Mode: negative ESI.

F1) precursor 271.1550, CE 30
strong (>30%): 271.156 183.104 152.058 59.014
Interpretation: The ion is C14H23O5-. This scan alone may not settle the call. The spectrum may be mixed. RT = 0.4 min

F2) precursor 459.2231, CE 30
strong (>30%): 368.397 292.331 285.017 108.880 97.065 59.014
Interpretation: Best ion formula, uncertain: C22H35O10-. This scan alone may not settle the call. Much of the strong signal is not assigned to this ion. The spectrum may be mixed. RT = 0.4 min

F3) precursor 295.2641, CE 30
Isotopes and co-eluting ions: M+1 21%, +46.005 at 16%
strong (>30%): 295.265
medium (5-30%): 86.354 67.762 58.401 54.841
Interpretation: Best ion formula, uncertain: C19H35O2-. This scan alone may not settle the call. RT = 0.4 min

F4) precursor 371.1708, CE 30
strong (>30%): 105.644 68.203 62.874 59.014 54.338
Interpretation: The ion is C18H27O8-. This scan alone may not settle the call. Much of the strong signal is not assigned to this ion. The spectrum may be mixed. RT = 0.4 min

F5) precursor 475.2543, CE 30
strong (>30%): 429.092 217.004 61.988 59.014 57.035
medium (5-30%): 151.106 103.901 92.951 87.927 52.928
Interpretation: Best ion formula, uncertain: C23H39O10-. Much of the strong signal is not assigned to this ion. The spectrum may be mixed. RT = 0.4 min

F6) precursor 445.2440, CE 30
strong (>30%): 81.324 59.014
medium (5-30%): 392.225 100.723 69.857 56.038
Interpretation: Best ion formula, uncertain: C22H37O9-. This scan alone may not settle the call. Much of the strong signal is not assigned to this ion. The spectrum may be mixed. RT = 0.4 min

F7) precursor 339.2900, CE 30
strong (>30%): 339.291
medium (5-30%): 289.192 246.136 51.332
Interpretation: Best ion formula, uncertain: C21H39O3-. This scan alone may not settle the call. The spectrum may be mixed. RT = 0.4 min

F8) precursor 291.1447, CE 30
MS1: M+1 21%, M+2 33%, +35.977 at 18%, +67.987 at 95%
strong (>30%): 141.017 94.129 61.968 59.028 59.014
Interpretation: Best ion formula, uncertain: C13H23O7-. This scan alone may not settle the call. Much of the strong signal is not assigned to this ion. RT = 0.4 min

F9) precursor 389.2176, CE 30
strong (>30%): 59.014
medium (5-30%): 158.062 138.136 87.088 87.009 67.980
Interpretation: The ion is C19H33O8-. This scan alone may not settle the call. The spectrum may be mixed. RT = 0.4 min.
Peak formulas, by exact mass: 87.009: C3H3O3-; 59.014: C2H3O2-

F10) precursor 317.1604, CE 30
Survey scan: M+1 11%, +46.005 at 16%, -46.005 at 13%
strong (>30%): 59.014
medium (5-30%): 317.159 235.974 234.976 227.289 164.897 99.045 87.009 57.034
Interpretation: Best ion formula, uncertain: C15H25O7-. RT = 0.4 min.
Peak formulas, by exact mass: 317.159: precursor; 99.045: C5H7O2-; 87.009: C3H3O3-; 59.014: C2H3O2-; 57.034: C3H5O-

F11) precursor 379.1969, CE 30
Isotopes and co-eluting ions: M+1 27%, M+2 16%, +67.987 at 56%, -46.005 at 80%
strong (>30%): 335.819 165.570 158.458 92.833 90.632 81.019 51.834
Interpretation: Best ion formula, uncertain: C17H31O9-. This scan alone may not settle the call. Much of the strong signal is not assigned to this ion. RT = 0.4 min

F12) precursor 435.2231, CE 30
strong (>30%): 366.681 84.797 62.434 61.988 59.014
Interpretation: Best ion formula, uncertain: C20H35O10-. This scan alone may not settle the call. Much of the strong signal is not assigned to this ion. The spectrum may be mixed. RT = 0.4 min

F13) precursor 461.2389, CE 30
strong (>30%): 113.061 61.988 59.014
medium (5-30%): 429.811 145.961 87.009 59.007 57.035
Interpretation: The ion is C22H37O10-. This scan alone may not settle the call. The spectrum may be mixed. RT = 0.4 min.
Peak formulas, by exact mass: 113.061: C6H9O2-; 87.009: C3H3O3-; 59.014: C2H3O2-; 57.035: C3H5O-

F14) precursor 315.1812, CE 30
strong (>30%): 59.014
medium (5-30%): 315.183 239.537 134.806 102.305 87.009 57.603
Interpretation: The ion is C16H27O6-. The spectrum may be mixed. RT = 0.4 min.
Peak formulas, by exact mass: 315.183: precursor; 87.009: C3H3O3-; 59.014: C2H3O2-

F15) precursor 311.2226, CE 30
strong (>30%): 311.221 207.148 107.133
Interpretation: Best ion formula, uncertain: C18H31O4-. This scan alone may not settle the call. The spectrum may be mixed. RT = 0.4 min

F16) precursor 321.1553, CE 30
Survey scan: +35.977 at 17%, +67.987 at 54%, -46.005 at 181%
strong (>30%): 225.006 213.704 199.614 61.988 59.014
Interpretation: Best ion formula, uncertain: C14H25O8-. Much of the strong signal is not assigned to this ion. RT = 0.4 min

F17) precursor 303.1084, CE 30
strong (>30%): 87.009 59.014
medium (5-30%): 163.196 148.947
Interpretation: Best ion formula, uncertain: C13H19O8-. The spectrum may be mixed. RT = 0.4 min.
Peak formulas, by exact mass: 87.009: C3H3O3-; 59.014: C2H3O2-

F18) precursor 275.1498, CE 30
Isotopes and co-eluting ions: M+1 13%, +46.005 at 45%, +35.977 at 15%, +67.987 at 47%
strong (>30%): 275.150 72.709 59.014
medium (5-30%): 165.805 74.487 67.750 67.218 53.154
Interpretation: The ion is C13H23O6-. This scan alone may not settle the call. Much of the strong signal is not assigned to this ion. RT = 0.4 min

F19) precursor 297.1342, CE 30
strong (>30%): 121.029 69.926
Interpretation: Best ion formula, uncertain: C15H21O6-. This scan alone may not settle the call. The spectrum may be mixed. RT = 0.4 min.
Peak formulas, by exact mass: 121.029: C7H5O2-

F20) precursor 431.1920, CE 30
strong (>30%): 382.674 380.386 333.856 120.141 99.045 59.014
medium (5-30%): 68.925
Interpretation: Best ion formula, uncertain: C20H31O10-. This scan alone may not settle the call. Much of the strong signal is not assigned to this ion. The spectrum may be mixed. RT = 0.4 min

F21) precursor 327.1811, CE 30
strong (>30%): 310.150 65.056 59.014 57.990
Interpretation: Best ion formula, uncertain: C17H27O6-. The spectrum may be mixed. RT = 0.4 min

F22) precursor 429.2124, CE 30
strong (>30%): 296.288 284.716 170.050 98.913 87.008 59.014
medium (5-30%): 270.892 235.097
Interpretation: Best ion formula, uncertain: C21H33O9-. This scan alone may not settle the call. The spectrum may be mixed. RT = 0.4 min.
Peak formulas, by exact mass: 235.097: C13H15O4-; 87.008: C3H3O3-; 59.014: C2H3O2-

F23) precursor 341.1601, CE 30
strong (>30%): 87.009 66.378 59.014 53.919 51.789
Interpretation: The ion is C17H25O7-. Much of the strong signal is not assigned to this ion. The spectrum may be mixed. RT = 0.4 min

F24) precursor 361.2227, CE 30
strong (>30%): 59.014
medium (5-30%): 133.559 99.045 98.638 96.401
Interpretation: The ion is C18H33O7-. The spectrum may be mixed. RT = 0.4 min.
Peak formulas, by exact mass: 99.045: C5H7O2-; 59.014: C2H3O2-

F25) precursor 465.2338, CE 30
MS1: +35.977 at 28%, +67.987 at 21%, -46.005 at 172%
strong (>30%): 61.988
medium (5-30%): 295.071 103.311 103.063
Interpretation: Best ion formula, uncertain: C21H37O11-. Another ion of the same compound would help confirm this. Much of the strong signal is not assigned to this ion. RT = 0.4 min

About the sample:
MS platform: Thermo Orbitrap ID-X Tribrid
Preparation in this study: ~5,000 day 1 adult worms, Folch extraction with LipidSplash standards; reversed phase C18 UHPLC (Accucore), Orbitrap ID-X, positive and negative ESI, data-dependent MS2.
Run type: pooled QC
Method: negative mode lipidomics, C18
This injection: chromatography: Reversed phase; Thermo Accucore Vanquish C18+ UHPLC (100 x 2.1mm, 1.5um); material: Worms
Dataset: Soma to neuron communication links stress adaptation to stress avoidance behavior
